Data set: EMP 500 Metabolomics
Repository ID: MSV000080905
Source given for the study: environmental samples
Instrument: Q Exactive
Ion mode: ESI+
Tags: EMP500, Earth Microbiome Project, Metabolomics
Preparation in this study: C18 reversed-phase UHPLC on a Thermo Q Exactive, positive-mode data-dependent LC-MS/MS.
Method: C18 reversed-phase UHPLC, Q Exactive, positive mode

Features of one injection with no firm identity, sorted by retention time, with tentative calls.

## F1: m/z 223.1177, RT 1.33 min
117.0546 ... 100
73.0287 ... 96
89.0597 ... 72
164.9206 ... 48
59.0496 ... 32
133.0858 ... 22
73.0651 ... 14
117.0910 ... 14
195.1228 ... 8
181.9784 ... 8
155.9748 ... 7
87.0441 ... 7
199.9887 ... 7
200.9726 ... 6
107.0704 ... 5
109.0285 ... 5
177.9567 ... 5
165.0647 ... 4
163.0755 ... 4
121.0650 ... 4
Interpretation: Likely 2-[2-[2-(2-hydroxyethoxy)ethoxy]ethoxy]ethyl formate, O=COCCOCCOCCOCCO (C9H18O6, [M+H]+).
Structure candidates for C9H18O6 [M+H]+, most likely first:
2-[2-[2-(2-hydroxyethoxy)ethoxy]ethoxy]ethyl formate, O=COCCOCCOCCOCCO 0.71
not listed 0.29
Assigned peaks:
195.1228: C8H19O5+
121.0650: C8H9O+
117.0910: C6H13O2+
117.0546: C5H9O3+
109.0285: C6H5O2+
107.0704: C4H11O3+
89.0597: C4H9O2+ (*CCOCCO)
87.0441: C4H7O2+
73.0651: C4H9O+
73.0287: C3H5O2+
59.0496: C3H7O+

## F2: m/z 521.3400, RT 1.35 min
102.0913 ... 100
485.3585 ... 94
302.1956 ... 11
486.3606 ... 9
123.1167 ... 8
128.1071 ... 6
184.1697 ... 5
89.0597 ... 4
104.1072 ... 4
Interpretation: By mass alone: 128.1071 C7H14NO+, 123.1167 C9H15+, 102.0913 C5H12NO+.

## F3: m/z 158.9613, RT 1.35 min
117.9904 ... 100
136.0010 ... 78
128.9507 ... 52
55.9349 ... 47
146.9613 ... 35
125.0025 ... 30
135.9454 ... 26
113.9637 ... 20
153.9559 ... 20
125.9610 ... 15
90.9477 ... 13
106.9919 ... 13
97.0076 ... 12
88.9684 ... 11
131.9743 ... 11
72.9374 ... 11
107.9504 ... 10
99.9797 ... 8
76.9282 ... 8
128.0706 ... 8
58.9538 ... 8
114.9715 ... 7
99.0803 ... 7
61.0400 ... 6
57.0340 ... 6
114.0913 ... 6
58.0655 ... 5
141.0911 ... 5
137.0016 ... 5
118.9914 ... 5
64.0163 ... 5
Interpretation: Reads as inorganic or metal-containing ion.

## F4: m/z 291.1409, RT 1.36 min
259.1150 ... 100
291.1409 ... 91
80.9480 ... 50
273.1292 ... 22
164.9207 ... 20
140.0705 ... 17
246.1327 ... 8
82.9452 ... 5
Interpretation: Tentative composition C11H24NaO7+. Another ion of the same compound would help confirm this.

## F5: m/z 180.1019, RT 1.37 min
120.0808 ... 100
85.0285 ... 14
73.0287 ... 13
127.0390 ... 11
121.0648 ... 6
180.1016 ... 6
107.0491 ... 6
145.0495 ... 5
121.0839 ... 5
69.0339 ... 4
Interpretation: C10H14NO2+; most likely C10H13NO2 as [M+H]+. No structure assigned.
Structure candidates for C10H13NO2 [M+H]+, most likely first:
Methyl l-phenylalaninate, COC(=O)C(N)Cc1ccccc1 0.37
not listed 0.63
Assigned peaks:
180.1016: precursor
121.0648: C8H9O+
120.0808: C8H10N+
107.0491: C7H7O+
85.0285: C4H5O2+
73.0287: C3H5O2+
69.0339: C4H5O+

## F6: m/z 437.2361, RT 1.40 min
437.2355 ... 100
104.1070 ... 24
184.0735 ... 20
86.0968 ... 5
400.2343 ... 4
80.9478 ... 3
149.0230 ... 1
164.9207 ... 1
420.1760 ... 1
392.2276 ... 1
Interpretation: By mass alone: 104.1070 C5H14NO+, 86.0968 C5H12N+.

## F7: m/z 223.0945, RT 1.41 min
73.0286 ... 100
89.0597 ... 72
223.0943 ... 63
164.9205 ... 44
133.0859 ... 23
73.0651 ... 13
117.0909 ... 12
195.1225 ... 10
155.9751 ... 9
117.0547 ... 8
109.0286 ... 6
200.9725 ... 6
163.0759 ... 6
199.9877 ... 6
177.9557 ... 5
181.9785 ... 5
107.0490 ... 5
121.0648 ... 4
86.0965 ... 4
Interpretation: Tentative composition C10H16NaO4+. Another ion of the same compound would help confirm this.
Assigned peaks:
223.0943: precursor
163.0759: C10H11O2+
121.0648: C8H9O+
117.0909: C6H13O2+
117.0547: C5H9O3+
109.0286: C6H5O2+
107.0490: C7H7O+
89.0597: C4H9O2+
73.0651: C4H9O+
73.0286: C3H5O2+

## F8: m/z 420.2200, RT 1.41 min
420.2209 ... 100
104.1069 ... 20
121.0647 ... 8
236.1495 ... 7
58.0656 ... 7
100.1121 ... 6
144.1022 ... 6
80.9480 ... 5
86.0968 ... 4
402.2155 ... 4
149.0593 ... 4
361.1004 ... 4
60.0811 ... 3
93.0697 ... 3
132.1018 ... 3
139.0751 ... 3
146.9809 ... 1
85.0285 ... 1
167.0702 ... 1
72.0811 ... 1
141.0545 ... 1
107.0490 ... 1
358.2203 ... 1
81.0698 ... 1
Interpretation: By mass alone: 144.1022 C7H14NO2+, 141.0545 C7H9O3+, 132.1018 C6H14NO2+, 121.0647 C8H9O+, 107.0490 C7H7O+, 104.1069 C5H14NO+, 100.1121 C6H14N+, 93.0697 C7H9+, 86.0968 C5H12N+, 85.0285 C4H5O2+, 72.0811 C4H10N+, 60.0811 C3H10N+, 58.0656 C3H8N+.

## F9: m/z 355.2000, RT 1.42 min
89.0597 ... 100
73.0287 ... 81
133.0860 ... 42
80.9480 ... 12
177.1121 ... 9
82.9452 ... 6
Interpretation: By mass alone: 89.0597 C4H9O2+, 73.0287 C3H5O2+.

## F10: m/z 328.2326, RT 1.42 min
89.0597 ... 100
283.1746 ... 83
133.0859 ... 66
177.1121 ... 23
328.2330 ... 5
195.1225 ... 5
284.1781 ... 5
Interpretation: Tentatively CCOCCOCCOCCOCCOCCOCCO (C14H30O7, [M+NH4]+).
Structure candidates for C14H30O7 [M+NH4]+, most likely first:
CCOCCOCCOCCOCCOCCOCCO 0.63
not listed 0.37
Assigned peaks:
328.2330: precursor
283.1746: C12H27O7+
195.1225: C8H19O5+
177.1121: C8H17O4+
89.0597: C4H9O2+

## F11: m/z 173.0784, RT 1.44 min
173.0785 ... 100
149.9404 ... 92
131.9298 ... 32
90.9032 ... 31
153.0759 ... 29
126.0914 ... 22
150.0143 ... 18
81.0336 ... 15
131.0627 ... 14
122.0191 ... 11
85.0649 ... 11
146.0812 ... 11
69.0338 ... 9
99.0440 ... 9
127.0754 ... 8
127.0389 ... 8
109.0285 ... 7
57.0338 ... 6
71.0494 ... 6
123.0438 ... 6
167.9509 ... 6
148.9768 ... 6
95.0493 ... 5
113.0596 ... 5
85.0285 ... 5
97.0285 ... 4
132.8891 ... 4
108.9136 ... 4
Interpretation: Tentative composition C6H14NaO4+. Some main peaks are unassigned, so the spectrum may be mixed.

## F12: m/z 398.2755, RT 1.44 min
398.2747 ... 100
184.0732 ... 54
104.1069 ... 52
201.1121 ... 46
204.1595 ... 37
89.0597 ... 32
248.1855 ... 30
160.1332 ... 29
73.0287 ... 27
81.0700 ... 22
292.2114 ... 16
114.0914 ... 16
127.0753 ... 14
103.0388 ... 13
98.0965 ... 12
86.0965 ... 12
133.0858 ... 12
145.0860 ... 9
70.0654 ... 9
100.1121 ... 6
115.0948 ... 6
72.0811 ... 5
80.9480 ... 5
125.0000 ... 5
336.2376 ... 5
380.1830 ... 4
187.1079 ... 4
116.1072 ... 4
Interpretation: By mass alone: 160.1332 C8H18NO2+, 145.0860 C7H13O3+, 127.0753 C7H11O2+, 116.1072 C6H14NO+, 114.0914 C6H12NO+, 104.1069 C5H14NO+, 103.0388 C4H7O3+, 100.1121 C6H14N+, 98.0965 C6H12N+, 89.0597 C4H9O2+, 86.0965 C5H12N+, 81.0700 C6H9+, 73.0287 C3H5O2+, 72.0811 C4H10N+, 70.0654 C4H8N+.

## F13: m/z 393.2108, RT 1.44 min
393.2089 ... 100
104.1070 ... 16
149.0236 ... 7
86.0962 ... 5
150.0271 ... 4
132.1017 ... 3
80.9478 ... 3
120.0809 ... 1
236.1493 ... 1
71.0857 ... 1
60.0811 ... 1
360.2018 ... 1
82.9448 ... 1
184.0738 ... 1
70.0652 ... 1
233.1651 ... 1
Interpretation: By mass alone: 132.1017 C6H14NO2+, 120.0809 C8H10N+, 104.1070 C5H14NO+, 86.0962 C5H12N+, 71.0857 C5H11+, 60.0811 C3H10N+.

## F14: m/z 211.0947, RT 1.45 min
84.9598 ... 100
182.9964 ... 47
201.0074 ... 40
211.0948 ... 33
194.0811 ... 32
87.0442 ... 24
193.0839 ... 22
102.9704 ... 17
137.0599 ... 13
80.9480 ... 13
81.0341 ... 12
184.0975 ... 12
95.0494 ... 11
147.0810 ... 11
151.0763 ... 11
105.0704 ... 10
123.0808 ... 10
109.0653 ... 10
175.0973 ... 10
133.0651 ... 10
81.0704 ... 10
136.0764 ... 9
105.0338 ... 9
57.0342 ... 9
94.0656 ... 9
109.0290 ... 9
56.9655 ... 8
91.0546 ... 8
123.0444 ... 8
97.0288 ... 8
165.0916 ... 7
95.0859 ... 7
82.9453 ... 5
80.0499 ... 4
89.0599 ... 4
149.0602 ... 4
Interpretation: Tentative composition C9H16NaO4+. The call may need more than this one scan. Some main peaks are unassigned, so the spectrum may be mixed.

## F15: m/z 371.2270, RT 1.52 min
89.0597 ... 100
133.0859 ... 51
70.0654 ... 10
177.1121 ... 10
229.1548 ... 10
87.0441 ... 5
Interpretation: By mass alone: 89.0597 C4H9O2+, 87.0441 C4H7O2+, 70.0654 C4H8N+.
